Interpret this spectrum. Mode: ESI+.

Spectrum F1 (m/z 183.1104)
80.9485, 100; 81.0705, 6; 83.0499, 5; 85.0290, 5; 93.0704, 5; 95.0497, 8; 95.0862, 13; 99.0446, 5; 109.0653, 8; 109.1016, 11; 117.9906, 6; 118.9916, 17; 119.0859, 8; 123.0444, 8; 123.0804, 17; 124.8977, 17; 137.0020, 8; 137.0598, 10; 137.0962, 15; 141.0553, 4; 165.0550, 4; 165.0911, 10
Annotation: Ion formula C7H16N2NaO2+; adduct and structure open. This ion alone may not settle the call. Much of the strong signal is not assigned to this ion. Eluted at 0.6 min.

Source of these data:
Source given for the study: environmental samples
Instrument: Q Exactive
Preparation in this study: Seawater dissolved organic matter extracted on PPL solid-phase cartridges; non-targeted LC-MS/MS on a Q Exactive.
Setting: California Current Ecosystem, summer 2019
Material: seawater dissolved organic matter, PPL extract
Extract: PPL solid-phase extraction
Title: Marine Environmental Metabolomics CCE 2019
